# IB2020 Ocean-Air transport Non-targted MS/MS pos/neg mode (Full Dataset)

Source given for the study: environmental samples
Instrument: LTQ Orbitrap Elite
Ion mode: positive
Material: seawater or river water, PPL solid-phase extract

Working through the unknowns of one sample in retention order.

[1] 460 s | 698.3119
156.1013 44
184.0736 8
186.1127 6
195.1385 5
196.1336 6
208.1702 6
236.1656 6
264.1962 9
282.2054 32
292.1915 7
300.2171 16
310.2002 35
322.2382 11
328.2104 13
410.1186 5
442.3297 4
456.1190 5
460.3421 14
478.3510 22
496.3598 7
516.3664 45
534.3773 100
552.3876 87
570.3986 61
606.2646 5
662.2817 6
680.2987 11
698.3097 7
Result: Losses from the precursor: H2O to 680.2987. Fragments with one fitting formula: 156.1013 C8H14NO2+.

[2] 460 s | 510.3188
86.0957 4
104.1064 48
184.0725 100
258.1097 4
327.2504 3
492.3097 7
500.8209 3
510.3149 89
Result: A weak lead: LPC 16:1;O, C24H48NO8P, [M+H]+.
Peaks: 104.1064: C5H14NO+; 184.0725: C5H15NO4P+; 510.3149: precursor

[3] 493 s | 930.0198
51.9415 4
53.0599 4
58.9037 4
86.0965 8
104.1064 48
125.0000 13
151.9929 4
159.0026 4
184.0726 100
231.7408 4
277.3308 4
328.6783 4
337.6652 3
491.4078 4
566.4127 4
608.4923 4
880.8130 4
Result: Fragments with one fitting formula: 104.1064 C5H14NO+, 86.0965 C5H12N+. Possible markers: 104.1064 (choline).

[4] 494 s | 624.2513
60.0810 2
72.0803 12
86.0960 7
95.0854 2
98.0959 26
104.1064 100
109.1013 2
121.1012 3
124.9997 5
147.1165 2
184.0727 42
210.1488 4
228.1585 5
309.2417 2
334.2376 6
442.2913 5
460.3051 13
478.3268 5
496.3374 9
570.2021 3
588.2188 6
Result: Fragments with one fitting formula: 104.1064 C5H14NO+, 98.0959 C6H12N+, 86.0960 C5H12N+, 72.0803 C4H10N+. Possible markers: 104.1064 (choline).

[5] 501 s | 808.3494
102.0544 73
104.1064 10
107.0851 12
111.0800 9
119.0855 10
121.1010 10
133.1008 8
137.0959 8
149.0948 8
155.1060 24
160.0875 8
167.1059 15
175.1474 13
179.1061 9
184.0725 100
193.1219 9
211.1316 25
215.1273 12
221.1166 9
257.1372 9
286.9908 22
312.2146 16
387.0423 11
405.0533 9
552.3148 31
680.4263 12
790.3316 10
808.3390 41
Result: Fragments with one fitting formula: 155.1060 C9H15O2+, 137.0959 C9H13O+, 133.1008 C10H13+, 121.1010 C9H13+, 119.0855 C9H11+, 111.0800 C7H11O+, 107.0851 C8H11+, 104.1064 C5H14NO+, 102.0544 C4H8NO2+.

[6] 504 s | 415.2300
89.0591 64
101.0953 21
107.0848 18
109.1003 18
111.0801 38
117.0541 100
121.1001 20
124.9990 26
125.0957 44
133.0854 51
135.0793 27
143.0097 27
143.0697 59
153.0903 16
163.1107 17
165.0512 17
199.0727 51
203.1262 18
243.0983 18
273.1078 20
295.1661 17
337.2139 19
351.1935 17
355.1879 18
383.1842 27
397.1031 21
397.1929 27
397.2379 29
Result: Fragments with one fitting formula: 163.1107 C11H15O+, 143.0697 C7H11O3+, 133.0854 C6H13O3+, 125.0957 C8H13O+, 121.1001 C9H13+, 117.0541 C5H9O3+, 111.0801 C7H11O+, 109.1003 C8H13+, 107.0848 C8H11+, 101.0953 C6H13O+, 89.0591 C4H9O2+. Possible markers: 133.0854 (polyethylene glycol unit), 89.0591 (polyethylene glycol unit). Ranked ion formulas (unconfirmed): C19H36NaO8+ 0.26.

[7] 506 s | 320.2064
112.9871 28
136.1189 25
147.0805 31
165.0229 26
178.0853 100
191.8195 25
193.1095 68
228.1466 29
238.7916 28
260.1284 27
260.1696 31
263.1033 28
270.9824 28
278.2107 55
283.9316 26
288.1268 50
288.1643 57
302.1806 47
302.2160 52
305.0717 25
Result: Tentative composition C15H30NO6+. Another ion of the same compound would help confirm this.

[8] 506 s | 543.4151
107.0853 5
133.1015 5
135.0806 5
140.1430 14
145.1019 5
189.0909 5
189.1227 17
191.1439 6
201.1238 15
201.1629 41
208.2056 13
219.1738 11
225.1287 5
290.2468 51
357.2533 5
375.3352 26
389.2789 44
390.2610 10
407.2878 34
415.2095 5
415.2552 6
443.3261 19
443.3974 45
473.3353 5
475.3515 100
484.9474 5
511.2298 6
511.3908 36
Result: Losses from the precursor: C5H8 to 475.3515. Ranked ion formulas (unconfirmed): C33H55N2O4+ 0.77. If C33H55N2O4+: peaks explained: 475.3515 C28H47N2O4+, 473.3353 C28H45N2O4+, 443.3974 C29H51N2O+, 443.3261 C27H43N2O3+, 407.2878 C23H39N2O4+, 390.2610 C23H36NO4+, 389.2789 C23H37N2O3+, 375.3352 C24H43N2O+, 357.2533 C22H33N2O2+, 290.2468 C19H32NO+, 219.1738 C15H23O+, 208.2056 C14H26N+, 201.1629 C15H21+, 189.1227 C8H17N2O3+, 189.0909 C12H13O2+, 140.1430 C9H18N+, 135.0806 C9H11O+, 133.1015 C10H13+, 107.0853 C8H11+.

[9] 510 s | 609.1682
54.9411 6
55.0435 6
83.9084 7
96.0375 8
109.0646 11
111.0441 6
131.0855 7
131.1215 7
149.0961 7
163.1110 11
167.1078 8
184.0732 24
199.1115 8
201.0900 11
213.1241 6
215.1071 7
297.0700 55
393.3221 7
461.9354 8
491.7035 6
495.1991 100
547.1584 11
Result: Fragments with one fitting formula: 163.1110 C11H15O+, 111.0441 C6H7O2+, 109.0646 C7H9O+.

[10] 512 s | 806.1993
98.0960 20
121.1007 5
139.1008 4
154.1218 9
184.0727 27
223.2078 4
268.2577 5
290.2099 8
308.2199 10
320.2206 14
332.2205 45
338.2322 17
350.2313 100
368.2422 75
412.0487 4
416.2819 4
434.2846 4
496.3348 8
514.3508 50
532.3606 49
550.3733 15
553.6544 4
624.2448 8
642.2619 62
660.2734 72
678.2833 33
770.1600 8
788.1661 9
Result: Fragments with one fitting formula: 154.1218 C9H16NO+, 121.1007 C9H13+, 98.0960 C6H12N+.

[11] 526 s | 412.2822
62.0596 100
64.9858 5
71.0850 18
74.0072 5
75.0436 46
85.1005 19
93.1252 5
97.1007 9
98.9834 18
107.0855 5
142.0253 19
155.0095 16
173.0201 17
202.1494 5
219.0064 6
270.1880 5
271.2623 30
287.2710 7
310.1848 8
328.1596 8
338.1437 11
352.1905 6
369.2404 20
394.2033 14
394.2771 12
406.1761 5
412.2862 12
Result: Likely the lipid LPE O-14:0 (C19H42NO6P, [M+H]+).
Peaks: 62.0596: C2H8NO+; 71.0850: C5H11+; 75.0436: C3H7O2+; 85.1005: C6H13+; 97.1007: C7H13+; 98.9834: H4O4P+; 107.0855: C8H11+; 142.0253: C2H9NO4P+; 155.0095: C3H8O5P+; 173.0201: C3H10O6P+; 271.2623: C17H35O2+

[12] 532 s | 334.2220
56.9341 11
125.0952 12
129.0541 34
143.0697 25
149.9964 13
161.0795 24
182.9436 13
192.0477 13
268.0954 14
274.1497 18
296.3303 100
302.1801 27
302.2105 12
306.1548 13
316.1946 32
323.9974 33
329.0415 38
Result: Tentative composition C16H32NO6+. Another ion of the same compound would help confirm this.

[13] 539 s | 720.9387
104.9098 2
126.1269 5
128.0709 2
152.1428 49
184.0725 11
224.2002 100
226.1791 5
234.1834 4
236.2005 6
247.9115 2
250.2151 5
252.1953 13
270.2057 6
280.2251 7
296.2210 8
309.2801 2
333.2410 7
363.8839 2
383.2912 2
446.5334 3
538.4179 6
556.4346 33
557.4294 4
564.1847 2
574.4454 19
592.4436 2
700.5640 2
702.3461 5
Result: Fragments with one fitting formula: 152.1428 C10H18N+, 126.1269 C8H16N+.

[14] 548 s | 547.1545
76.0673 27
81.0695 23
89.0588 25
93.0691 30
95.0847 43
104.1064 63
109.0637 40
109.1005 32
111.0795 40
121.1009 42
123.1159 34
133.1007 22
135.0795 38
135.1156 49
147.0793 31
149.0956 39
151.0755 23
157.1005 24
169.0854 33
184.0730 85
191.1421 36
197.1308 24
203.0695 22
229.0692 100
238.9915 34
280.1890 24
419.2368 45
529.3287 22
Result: Fragments with one fitting formula: 169.0854 C9H13O3+, 157.1005 C12H13+, 149.0956 C10H13O+, 135.0795 C9H11O+, 133.1007 C10H13+, 123.1159 C9H15+, 121.1009 C9H13+, 111.0795 C7H11O+, 109.1005 C8H13+, 104.1064 C5H14NO+, 95.0847 C7H11+, 93.0691 C7H9+, 89.0588 C4H9O2+, 81.0695 C6H9+. Possible markers: 104.1064 (choline), 89.0588 (polyethylene glycol unit).

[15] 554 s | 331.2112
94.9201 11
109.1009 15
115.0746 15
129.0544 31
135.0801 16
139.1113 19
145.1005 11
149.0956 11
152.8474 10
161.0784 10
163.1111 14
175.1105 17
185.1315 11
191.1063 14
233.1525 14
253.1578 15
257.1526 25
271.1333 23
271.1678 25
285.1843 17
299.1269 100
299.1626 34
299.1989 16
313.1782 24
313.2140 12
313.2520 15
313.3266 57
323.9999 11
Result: Fragments with one fitting formula: 139.1113 C9H15O+, 129.0544 C6H9O3+, 115.0746 C6H11O2+, 109.1009 C8H13+.
